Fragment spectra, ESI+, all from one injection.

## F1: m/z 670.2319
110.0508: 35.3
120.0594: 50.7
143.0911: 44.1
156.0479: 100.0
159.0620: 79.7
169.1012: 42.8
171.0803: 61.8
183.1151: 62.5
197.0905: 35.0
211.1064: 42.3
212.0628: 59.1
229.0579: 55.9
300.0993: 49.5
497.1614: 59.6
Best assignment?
Small ions: 169.1012 C13H13+, 143.0911 C5H11N4O+. RT = 2.9 min

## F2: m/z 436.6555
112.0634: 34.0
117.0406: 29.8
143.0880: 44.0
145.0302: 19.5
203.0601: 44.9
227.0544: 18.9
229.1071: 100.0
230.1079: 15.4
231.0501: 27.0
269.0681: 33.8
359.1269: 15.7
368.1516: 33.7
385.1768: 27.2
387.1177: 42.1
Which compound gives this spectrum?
No confident match or formula. RT = 2.5 min

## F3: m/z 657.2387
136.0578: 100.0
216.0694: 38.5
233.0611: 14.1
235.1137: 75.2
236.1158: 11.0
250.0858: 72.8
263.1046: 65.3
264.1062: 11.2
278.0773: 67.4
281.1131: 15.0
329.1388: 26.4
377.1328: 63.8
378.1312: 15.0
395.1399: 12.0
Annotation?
Ranked ion formulas (unconfirmed): C31H37N4O12+, score 0.11. RT = 2.5 min

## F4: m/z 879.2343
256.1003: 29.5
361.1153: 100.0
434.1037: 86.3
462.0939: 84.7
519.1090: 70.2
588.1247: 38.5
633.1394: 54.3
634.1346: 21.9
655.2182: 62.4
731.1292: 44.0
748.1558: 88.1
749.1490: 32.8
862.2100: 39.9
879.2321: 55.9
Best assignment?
Neutral losses: NH3 to 862.2100. RT = 2.5 min

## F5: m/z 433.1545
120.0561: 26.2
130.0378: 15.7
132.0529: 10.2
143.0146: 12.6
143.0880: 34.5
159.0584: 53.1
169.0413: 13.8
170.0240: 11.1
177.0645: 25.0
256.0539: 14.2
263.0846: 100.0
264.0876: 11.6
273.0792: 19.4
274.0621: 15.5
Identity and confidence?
Ranked ion formulas (unconfirmed): C20H25N4O5S+, score 0.09. RT = 2.8 min

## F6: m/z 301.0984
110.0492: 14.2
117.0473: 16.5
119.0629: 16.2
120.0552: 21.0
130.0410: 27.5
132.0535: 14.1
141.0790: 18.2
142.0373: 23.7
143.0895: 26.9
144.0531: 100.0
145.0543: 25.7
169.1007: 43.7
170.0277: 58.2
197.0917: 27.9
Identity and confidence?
Small ions: 169.1007 C13H13+. RT = 2.6 min

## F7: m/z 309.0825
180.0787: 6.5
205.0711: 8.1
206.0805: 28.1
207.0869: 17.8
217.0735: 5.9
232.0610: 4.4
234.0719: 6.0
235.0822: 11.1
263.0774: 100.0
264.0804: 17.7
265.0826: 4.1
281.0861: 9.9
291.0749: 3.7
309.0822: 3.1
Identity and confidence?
Neutral losses: CH2O2 to 263.0774, C2H2O3 to 235.0822. Ranked ion formulas (unconfirmed): C12H13N4O6+, score 0.58. Top candidate: [M+H]+ of C12H12N4O6. If C12H13N4O6+: peaks explained: 281.0861 C11H13N4O5+, 263.0774 C11H11N4O4+, 235.0822 C10H11N4O3+, 207.0869 C9H11N4O2+, 206.0805 C11H12NO3+. RT = 3.1 min

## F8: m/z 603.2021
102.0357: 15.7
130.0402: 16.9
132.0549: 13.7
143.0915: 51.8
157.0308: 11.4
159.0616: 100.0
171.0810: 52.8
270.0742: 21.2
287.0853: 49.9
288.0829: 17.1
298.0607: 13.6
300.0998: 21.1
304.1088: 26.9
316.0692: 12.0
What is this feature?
Small ions: 143.0915 C5H11N4O+. RT = 2.8 min

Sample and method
Organism: Homo sapiens
Instrument: maXis
Preparation in this study: C18 reversed-phase LC-MS/MS, positive polarity, maXis instrument.
Method: C18 LC-MS/MS, positive mode, maXis
Clinical group: inflammatory bowel disease
Material: stool
Data set: IBD Biobank Stool Samples - C18-LC-MS/MS Positive Polarity
